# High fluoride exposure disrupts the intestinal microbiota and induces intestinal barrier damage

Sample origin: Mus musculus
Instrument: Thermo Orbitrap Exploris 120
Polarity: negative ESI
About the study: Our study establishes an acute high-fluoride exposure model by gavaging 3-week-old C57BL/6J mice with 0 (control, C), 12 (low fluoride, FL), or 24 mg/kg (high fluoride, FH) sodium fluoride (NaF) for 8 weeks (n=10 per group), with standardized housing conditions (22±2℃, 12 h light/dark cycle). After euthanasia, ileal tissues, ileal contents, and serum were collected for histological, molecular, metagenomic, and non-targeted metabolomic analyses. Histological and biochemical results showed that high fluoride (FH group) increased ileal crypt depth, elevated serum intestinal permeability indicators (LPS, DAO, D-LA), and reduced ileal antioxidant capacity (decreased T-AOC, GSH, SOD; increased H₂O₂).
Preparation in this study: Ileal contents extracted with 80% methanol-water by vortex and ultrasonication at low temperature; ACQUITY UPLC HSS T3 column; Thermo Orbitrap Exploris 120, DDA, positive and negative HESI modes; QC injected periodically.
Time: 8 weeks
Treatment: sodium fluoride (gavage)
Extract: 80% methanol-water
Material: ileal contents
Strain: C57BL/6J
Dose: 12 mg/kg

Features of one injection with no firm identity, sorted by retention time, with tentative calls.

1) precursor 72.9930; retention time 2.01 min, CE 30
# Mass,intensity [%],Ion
72.993,100,C2HO3- (precursor)
44.998,20,CHO2-
44.540,4,
Call: The ion is C2HO3-. This scan alone may not settle the call. Confidence 0.98.
Ranked candidates for C2H2O3 [M-H]-: glyoxylate, O=CC(=O)O, p=0.37 | not listed, p=0.63

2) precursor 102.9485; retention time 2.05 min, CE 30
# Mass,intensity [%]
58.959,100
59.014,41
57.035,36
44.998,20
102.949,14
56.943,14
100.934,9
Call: Neutral losses: CO2 to 58.959, CH2O2 to 56.943. Formula: undetermined. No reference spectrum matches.

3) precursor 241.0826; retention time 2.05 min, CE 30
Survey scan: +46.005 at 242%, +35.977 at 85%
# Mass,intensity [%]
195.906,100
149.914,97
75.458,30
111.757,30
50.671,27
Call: The ion is C10H13N2O5-. This scan alone may not settle the call. Much of the strong signal is not assigned to this ion.

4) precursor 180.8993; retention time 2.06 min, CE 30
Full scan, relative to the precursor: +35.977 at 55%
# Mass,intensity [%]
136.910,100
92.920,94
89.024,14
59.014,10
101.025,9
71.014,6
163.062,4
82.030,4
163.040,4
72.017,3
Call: Likely inorganic or metal-containing ion. This scan alone may not settle the call. Confidence 0.78.

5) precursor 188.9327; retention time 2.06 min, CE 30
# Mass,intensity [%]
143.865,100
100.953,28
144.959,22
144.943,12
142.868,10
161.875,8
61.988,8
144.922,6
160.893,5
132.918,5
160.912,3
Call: Likely inorganic or metal-containing ion. Confidence 0.80. The spectrum may be mixed.

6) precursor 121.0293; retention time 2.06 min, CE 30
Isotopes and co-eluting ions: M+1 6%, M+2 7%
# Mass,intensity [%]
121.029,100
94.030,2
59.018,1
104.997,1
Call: The ion is C7H5O2-.

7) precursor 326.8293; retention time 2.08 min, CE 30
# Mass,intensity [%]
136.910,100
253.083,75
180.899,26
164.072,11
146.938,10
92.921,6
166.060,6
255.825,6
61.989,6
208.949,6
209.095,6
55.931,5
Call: Likely inorganic or metal-containing ion. Confidence 0.80. The spectrum may be mixed.

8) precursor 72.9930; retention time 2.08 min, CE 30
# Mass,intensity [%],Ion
72.993,100,C2HO3- (precursor)
44.998,12,CHO2-
43.281,5,
59.893,4,
Call: Tentatively glyoxylate, O=CC(=O)O (C2H2O3, [M-H]-). This scan alone may not settle the call. Confidence 0.51.
Ranked candidates for C2H2O3 [M-H]-: glyoxylate, O=CC(=O)O, p=0.51 | 2,4-dioxabicyclo[1.1.0]butan-1-ol, OC12OC1O2, p=0.08 | 3-hydroxyoxiran-2-one, O=C1OC1O, p=0.05 | dioxet-3-ol, Oc1coo1, p=0.04 | not listed, p=0.32

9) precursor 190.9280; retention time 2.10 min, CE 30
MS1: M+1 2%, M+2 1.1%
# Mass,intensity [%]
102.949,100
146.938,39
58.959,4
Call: Likely inorganic or metal-containing ion. Confidence 0.80.

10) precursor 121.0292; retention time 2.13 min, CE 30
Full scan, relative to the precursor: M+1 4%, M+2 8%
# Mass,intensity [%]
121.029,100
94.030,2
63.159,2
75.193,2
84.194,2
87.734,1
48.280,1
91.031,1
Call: The ion is C7H5O2-. This scan alone may not settle the call.

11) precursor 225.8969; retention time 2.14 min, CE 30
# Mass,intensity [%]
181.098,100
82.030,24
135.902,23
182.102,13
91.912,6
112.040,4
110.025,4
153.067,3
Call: Likely inorganic or metal-containing ion. This scan alone may not settle the call. Confidence 0.78. The spectrum may be mixed.

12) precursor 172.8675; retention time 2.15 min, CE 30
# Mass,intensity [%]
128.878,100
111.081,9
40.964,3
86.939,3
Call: Likely inorganic or metal-containing ion. Confidence 0.65.

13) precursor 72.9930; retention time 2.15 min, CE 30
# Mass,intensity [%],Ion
72.993,100,C2HO3- (precursor)
44.998,20,CHO2-
62.241,4,
56.240,4,
55.722,4,
Call: The ion is C2HO3-. This scan alone may not settle the call. Confidence 0.98.
Ranked candidates for C2H2O3 [M-H]-: glyoxylate, O=CC(=O)O, p=0.37 | not listed, p=0.63

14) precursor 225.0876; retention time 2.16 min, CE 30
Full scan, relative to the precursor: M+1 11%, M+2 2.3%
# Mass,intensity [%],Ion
181.098,100,C9H13N2O2-
225.088,66,C10H13N2O4- (precursor)
82.030,20,C4H4NO-
135.902,10,
178.834,5,
112.040,5,C5H6NO2-
104.928,5,
89.024,4,
Call: Likely PyroGlu-Pro, O=C1CCC(C(=O)N2CCCC2C(=O)O)N1 or a close isomer (C10H14N2O4, [M-H]-). Confidence 0.84.
Ranked candidates for C10H14N2O4 [M-H]-: PyroGlu-Pro, O=C1CCC(C(=O)N2CCCC2C(=O)O)N1, p=0.84 | CC1NC(C(=O)N2CCCC2C(=O)O)=CO1, p=0.05 | not listed, p=0.11

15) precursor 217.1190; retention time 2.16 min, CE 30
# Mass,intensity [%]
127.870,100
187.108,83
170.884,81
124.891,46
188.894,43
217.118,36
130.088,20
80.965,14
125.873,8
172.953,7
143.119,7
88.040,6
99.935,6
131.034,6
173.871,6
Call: The ion is C9H17N2O4-. Much of the strong signal is not assigned to this ion. The spectrum may be mixed.
